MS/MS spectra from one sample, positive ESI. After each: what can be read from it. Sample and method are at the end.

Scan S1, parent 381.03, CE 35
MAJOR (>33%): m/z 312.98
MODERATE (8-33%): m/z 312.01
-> Reads as inorganic or metal-containing ion. A better scan would help confirm this. Confidence 0.78. Retention 1714 s.

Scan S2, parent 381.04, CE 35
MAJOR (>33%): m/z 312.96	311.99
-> Reads as inorganic or metal-containing ion. A better scan would help confirm this. Confidence 0.78. Retention 1716 s.

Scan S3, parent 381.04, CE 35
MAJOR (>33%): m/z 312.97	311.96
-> Reads as inorganic or metal-containing ion. A better scan would help confirm this. Confidence 0.78. Retention 1719 s.

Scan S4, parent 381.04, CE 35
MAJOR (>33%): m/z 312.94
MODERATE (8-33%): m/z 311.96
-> Reads as inorganic or metal-containing ion. A better scan would help confirm this. Confidence 0.78. Retention 1739 s.

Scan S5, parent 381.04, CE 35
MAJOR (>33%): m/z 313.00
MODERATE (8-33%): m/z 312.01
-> Reads as inorganic or metal-containing ion. A better scan would help confirm this. Confidence 0.78. Retention 1741 s.

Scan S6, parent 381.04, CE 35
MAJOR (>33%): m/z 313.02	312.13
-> Reads as inorganic or metal-containing ion. A better scan would help confirm this. Confidence 0.78. Retention 1744 s.

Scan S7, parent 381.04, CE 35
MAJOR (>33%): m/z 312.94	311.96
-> Reads as inorganic or metal-containing ion. A better scan would help confirm this. Confidence 0.78. Retention 1749 s.

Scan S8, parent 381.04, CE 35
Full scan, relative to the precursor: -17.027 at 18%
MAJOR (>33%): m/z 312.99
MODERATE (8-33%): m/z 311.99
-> Reads as inorganic or metal-containing ion. A better scan would help confirm this. Confidence 0.78. Retention 1757 s.

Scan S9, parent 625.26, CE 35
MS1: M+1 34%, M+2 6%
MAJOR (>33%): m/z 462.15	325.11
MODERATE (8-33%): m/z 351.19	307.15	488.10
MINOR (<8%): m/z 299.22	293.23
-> Tentatively Grossamide or its isomer, COc1cc(C2Oc3c(OC)cc(C=CC(=O)NCCc4ccc(O)cc4)cc3C2C(=O)NCCc2ccc(O)cc2)ccc1O or a related isomer (C36H36N2O8, [M+H]+). A better scan would help confirm this. Confidence 0.69. Retention 1795 s.
Possible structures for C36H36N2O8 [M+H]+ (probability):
  Grossamide or its isomer, COc1cc(C2Oc3c(OC)cc(C=CC(=O)NCCc4ccc(O)cc4)cc3C2C(=O)NCCc2ccc(O)cc2)ccc1O, p=27%
  Heliotropamide, COc1cc(C=C2C(=O)N(CCc3ccc(O)cc3)C(c3ccc(O)c(OC)c3)C2C(=O)NCCc2ccc(O)cc2)ccc1O, p=4%
  COc1ccc(C2Oc3c(O)cc(C=CC(=O)NCCc4ccc(O)cc4)cc3C2C(=O)NCCc2ccc(O)cc2)cc1OC, p=4%
  COc1cc(O)cc(C2Oc3c(OC)cc(C=CC(=O)NCCc4ccc(O)cc4)cc3C2C(=O)NCCc2ccc(O)cc2)c1, p=3%
  not listed, p=62%

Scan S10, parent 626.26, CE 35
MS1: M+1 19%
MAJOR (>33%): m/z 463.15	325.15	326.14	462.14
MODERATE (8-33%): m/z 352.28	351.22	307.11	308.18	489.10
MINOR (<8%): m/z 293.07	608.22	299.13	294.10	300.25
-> Tentatively Grossamide or its isomer, COc1cc(C2Oc3c(OC)cc(C=CC(=O)NCCc4ccc(O)cc4)cc3C2C(=O)NCCc2ccc(O)cc2)ccc1O or a related isomer (C36H36N2O8, [M+H]+). The selected precursor is its M+1 isotope peak. Confidence 0.66. Retention 1795 s.

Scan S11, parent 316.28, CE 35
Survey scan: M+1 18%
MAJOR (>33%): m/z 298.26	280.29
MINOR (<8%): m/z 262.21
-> Ion formula probably C18H38NO3+. A better scan would help confirm this. Retention 1820 s.

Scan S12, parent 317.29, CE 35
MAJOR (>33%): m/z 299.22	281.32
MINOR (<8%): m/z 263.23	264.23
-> Ion formula probably C18H38NO3+. The selected precursor is its M+1 isotope peak. Retention 1821 s.

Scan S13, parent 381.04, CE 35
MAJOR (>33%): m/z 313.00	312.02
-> Reads as inorganic or metal-containing ion. A better scan would help confirm this. Confidence 0.78. Retention 1842 s.

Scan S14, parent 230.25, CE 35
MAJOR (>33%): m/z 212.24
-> Ion formula probably C14H32NO+. Retention 1845 s.

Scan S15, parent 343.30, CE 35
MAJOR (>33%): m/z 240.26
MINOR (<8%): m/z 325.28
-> Composition C19H39N2O3+; not identified further. A better scan would help confirm this. Confidence 0.91. Retention 1849 s.

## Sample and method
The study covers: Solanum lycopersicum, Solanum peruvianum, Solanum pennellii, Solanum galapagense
MS platform: LTQ-FT (Thermo Fisher Scientific)
Sample: cultivar: LA0372; organism: Solanum peruvianum; tissue: fruit
Data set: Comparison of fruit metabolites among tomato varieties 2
